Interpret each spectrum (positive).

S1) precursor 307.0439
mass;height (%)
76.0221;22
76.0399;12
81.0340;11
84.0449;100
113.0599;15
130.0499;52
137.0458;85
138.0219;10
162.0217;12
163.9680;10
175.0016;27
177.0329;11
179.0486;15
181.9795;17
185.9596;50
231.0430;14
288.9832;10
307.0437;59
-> Losses from the precursor: C5H8O4 to 175.0016. Low-mass fragments fit 130.0499 C5H8NO3+, 84.0449 C4H6NO+, 81.0340 C5H5O+, 76.0399 C2H6NO2+. Elutes at 59 s.

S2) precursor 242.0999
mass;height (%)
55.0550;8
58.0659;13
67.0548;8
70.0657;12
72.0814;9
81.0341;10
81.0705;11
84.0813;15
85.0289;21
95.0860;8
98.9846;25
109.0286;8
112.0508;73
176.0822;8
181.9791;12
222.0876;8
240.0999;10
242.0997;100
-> Likely pantothenic acid, CC(C)(CO)C(O)C(=O)NCCC(=O)O (C9H17NO5, [M+Na]+). Another ion of the same compound would help confirm this. Elutes at 60 s.
Annotated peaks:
- 55.0550 C4H7+
- 58.0659 C3H8N+
- 67.0548 C5H7+
- 70.0657 C4H8N+
- 72.0814 C4H10N+
- 81.0341 C5H5O+
- 81.0705 C6H9+
- 84.0813 C5H10N+
- 85.0289 C4H5O2+
- 95.0860 C7H11+
- 109.0286 C6H5O2+
- 242.0997 C9H17NNaO5+ (precursor)

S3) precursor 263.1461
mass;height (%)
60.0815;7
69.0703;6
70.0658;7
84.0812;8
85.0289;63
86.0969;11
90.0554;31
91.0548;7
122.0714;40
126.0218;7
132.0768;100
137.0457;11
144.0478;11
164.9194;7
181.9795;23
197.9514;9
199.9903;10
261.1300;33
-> [2M+H]+ of C4H9N3O2; best candidate, uncertain: Creatine, CN(CC(=O)O)C(=N)N. Another ion of the same compound would help confirm this. Elutes at 60 s.
Annotated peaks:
- 60.0815 C3H10N+
- 70.0658 C4H8N+
- 84.0812 C5H10N+
- 85.0289 C4H5O2+
- 86.0969 C5H12N+
- 90.0554 C3H8NO2+
- 122.0714 C6H8N3+
- 132.0768 C4H10N3O2+
- 137.0457 C5H5N4O+

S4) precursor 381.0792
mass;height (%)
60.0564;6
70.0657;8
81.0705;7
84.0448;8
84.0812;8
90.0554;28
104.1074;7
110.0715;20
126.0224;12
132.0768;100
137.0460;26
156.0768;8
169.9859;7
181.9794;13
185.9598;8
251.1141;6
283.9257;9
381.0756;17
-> Candidate ion formulas, none certain: C14H17N6O3S2+ (96% of fragment height). Low-mass fragments fit 156.0768 C6H10N3O2+, 110.0715 C5H8N3+, 104.1074 C5H14NO+, 90.0554 C3H8NO2+, 84.0812 C5H10N+, 84.0448 C4H6NO+, 81.0705 C6H9+, 70.0657 C4H8N+. Elutes at 60 s.

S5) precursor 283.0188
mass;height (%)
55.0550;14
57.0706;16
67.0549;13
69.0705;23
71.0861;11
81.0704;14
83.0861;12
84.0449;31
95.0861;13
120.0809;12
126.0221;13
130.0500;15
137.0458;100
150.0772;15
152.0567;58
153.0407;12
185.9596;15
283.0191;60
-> Low-mass fragments fit 81.0704 C6H9+, 71.0861 C5H11+, 69.0705 C5H9+, 67.0549 C5H7+, 57.0706 C4H9+, 55.0550 C4H7+. Elutes at 60 s.

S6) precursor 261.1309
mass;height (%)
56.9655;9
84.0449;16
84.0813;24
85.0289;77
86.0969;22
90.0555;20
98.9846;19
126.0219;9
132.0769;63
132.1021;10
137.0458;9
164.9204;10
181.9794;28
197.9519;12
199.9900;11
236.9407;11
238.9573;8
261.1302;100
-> Low-mass fragments fit 90.0555 C3H8NO2+, 86.0969 C5H12N+, 84.0813 C5H10N+, 84.0449 C4H6NO+. Elutes at 61 s.

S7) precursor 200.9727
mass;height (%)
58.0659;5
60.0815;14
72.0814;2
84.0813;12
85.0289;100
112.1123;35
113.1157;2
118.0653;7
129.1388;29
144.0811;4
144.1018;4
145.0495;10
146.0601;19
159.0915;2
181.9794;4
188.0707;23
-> Likely inorganic or metal-containing ion. This scan alone may not settle the call. Elutes at 61 s.

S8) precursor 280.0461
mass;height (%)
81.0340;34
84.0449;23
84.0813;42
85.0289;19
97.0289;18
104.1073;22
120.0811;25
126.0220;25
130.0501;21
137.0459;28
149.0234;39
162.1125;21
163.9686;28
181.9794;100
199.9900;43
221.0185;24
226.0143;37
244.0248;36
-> Losses from the precursor: 3 H2O to 226.0143. Low-mass fragments fit 97.0289 C5H5O2+, 85.0289 C4H5O2+, 84.0449 C4H6NO+, 81.0340 C5H5O+. Elutes at 62 s.

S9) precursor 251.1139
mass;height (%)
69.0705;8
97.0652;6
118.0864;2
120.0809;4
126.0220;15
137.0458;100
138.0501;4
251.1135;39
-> Ion formula probably C11H15N4O3+. This scan alone may not settle the call. Elutes at 62 s.
Annotated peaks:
- 69.0705 C5H9+
- 97.0652 C6H9O+
- 120.0809 C8H10N+
- 137.0458 C5H5N4O+
- 251.1135 C11H15N4O3+ (precursor)

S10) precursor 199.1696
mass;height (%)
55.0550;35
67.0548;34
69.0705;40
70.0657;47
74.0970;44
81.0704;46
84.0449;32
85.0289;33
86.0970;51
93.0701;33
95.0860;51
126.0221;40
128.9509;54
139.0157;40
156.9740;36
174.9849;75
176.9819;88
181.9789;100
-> Low-mass fragments fit 95.0860 C7H11+, 85.0289 C4H5O2+, 81.0704 C6H9+, 69.0705 C5H9+, 67.0548 C5H7+, 55.0550 C4H7+. Elutes at 63 s.

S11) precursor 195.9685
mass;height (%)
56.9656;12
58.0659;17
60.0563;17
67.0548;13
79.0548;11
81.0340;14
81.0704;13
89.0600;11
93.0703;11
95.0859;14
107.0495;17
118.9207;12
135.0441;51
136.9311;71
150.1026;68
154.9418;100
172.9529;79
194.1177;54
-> Likely metal adduct ion. Elutes at 64 s.

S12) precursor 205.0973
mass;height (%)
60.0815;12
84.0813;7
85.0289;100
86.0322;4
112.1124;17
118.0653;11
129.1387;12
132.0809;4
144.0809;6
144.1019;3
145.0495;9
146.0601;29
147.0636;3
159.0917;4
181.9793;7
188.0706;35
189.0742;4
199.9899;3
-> Likely Tryptophan, NC(Cc1c[nH]c2ccccc12)C(=O)O (C11H12N2O2, [M+H]+). Elutes at 65 s.
Annotated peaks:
- 84.0813 C5H10N+
- 85.0289 C4H5O2+
- 118.0653 C8H8N+ (*c1c[nH]c2ccccc12)
- 144.0809 C10H10N+ (CH3NO2 lost)
- 146.0601 C9H8NO+ (C2H5NO lost)
- 188.0706 C11H10NO2+ (NH3 lost)
Candidates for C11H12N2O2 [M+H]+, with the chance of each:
- Tryptophan, NC(Cc1c[nH]c2ccccc12)C(=O)O (0.82)
- none of these (0.18)

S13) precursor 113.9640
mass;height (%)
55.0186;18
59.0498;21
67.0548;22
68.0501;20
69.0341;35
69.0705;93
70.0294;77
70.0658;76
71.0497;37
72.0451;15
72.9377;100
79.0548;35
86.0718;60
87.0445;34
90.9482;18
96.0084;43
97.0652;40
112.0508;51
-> No annotation. Elutes at 66 s.

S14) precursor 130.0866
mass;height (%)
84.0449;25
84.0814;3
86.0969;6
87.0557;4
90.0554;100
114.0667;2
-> Likely formula C6H11NO2 ([M+H]+, ion C6H12NO2+). Class: Carboxylic acids and derivatives. Elutes at 66 s.
Annotated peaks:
- 84.0449 C4H6NO+ (C2H6O lost)
- 86.0969 C5H12N+ (CO2 lost)
- 90.0554 C3H8NO2+ (C3H4 lost)
Candidates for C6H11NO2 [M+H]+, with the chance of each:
- 2-(prop-1-en-2-ylamino)propanoic acid, C=C(C)NC(C)C(=O)O (0.17)
- none of these (0.83)

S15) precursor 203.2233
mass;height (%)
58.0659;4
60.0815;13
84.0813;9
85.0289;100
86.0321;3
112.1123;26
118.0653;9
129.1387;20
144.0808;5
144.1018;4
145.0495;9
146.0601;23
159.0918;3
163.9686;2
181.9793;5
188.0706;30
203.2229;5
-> The ion is C10H27N4+. Much of the strong signal is not assigned to this ion. Elutes at 67 s.

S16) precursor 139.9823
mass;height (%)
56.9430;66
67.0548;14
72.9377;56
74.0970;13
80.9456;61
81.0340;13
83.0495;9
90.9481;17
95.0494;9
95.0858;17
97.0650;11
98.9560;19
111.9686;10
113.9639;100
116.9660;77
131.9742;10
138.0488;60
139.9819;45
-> Likely inorganic or metal-containing ion. Elutes at 68 s.

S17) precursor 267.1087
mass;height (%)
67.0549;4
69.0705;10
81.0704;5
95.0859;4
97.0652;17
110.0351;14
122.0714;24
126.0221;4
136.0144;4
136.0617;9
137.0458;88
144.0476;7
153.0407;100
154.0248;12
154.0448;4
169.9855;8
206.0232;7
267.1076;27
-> Likely formula C11H14N4O4 ([M+H]+, ion C11H15N4O4+). Elutes at 68 s.
Annotated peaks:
- 67.0549 C5H7+
- 69.0705 C5H9+
- 81.0704 C6H9+
- 95.0859 C7H11+
- 97.0652 C6H9O+
- 110.0351 C4H4N3O+
- 122.0714 C6H8N3+
- 136.0617 C4H10NO4+
- 137.0458 C5H5N4O+
- 153.0407 C5H5N4O2+
- 154.0248 C5H4N3O3+
- 267.1076 C11H15N4O4+ (precursor)

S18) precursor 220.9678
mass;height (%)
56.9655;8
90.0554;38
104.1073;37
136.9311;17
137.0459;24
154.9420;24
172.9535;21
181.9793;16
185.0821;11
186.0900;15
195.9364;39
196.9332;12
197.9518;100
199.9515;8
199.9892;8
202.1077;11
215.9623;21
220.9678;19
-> Reads as iron adduct ion (FeC4H9N2O3S+). Elutes at 69 s.

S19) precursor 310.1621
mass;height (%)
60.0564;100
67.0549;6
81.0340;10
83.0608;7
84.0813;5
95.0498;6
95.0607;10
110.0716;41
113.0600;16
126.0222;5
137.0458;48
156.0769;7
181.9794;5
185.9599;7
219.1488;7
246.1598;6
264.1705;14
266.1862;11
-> Low-mass fragments fit 113.0600 C6H9O2+, 110.0716 C5H8N3+, 95.0607 C5H7N2+, 95.0498 C6H7O+, 83.0608 C4H7N2+, 81.0340 C5H5O+, 67.0549 C5H7+. Elutes at 69 s.

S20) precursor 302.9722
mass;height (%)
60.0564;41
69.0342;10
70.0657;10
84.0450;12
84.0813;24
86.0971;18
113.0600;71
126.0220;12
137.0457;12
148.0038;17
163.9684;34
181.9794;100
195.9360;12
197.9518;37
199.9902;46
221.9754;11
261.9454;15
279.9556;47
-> Low-mass fragments fit 86.0971 C5H12N+, 84.0813 C5H10N+, 84.0450 C4H6NO+, 70.0657 C4H8N+, 69.0342 C4H5O+. Elutes at 69 s.

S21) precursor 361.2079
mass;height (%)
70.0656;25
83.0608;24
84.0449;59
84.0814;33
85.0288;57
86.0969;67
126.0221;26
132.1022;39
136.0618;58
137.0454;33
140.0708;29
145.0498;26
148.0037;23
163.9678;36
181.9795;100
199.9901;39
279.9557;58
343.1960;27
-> Ion formula probably C15H29N4O6+. This spectrum alone may not be enough to confirm it. Elutes at 70 s.
Annotated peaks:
- 70.0656 C4H8N+
- 83.0608 C4H7N2+
- 84.0449 C4H6NO+
- 84.0814 C5H10N+
- 85.0288 C4H5O2+
- 86.0969 C5H12N+
- 132.1022 C6H14NO2+
- 136.0618 C4H10NO4+
- 140.0708 C7H10NO2+
- 145.0498 C6H9O4+
Candidates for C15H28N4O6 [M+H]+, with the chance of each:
- Leu-Gln-Thr, CC(C)CC(N)C(=O)NC(CCC(N)=O)C(=O)NC(C(=O)O)C(C)O (0.18)
- Leu-Thr-Gln, CC(C)CC(N)C(=O)NC(C(=O)NC(CCC(N)=O)C(=O)O)C(C)O (0.03)
- Ile-Gln-Thr, CCC(C)C(N)C(=O)NC(CCC(N)=O)C(=O)NC(C(=O)O)C(C)O (0.03)
- none of these (0.76)

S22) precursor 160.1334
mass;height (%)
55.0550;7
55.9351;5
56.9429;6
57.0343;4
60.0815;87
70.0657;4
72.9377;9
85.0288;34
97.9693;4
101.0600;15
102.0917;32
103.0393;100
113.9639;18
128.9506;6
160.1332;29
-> The ion is C8H18NO2+. Elutes at 71 s.
Annotated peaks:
- 55.0550 C4H7+
- 60.0815 C3H10N+
- 85.0288 C4H5O2+ (C4H13N lost)
- 101.0600 C5H9O2+ (C3H9N lost)
- 102.0917 C5H12NO+ (C3H6O lost)
- 160.1332 C8H18NO2+ (precursor)
Candidates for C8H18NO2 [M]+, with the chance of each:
- (2-hydroxy-4-oxopentyl)-trimethylazanium, CC(=O)CC(O)C[N+](C)(C)C (0.33)
- none of these (0.67)

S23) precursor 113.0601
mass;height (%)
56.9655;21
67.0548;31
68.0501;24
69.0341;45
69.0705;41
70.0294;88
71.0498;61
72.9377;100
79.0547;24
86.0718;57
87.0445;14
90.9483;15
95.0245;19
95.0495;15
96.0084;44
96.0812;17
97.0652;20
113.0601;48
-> Ion formula probably C6H9O2+. May be an in-source fragment. Elutes at 71 s.

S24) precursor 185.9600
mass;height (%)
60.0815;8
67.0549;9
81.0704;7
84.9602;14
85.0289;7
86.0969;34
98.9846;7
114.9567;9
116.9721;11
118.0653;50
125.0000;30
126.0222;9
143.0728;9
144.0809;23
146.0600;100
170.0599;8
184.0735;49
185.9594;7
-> No confident match or formula. Elutes at 71 s.

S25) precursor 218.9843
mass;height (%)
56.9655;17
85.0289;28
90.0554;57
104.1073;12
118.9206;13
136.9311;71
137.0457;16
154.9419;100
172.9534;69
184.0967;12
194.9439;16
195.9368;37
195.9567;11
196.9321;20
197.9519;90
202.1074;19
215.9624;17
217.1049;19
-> Likely inorganic or metal-containing ion. Elutes at 71 s.

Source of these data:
Species: Mus musculus
Mass spectrometer: Q Exactive
Study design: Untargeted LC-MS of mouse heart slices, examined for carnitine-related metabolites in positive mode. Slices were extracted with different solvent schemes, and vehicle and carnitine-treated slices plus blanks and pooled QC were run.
Latitude and longitude as deposited: 35.19 N, 97.44 W
Material: heart slices
Method: C8 column, positive mode, Q Exactive
Extract: methanol-water (1:1)
Data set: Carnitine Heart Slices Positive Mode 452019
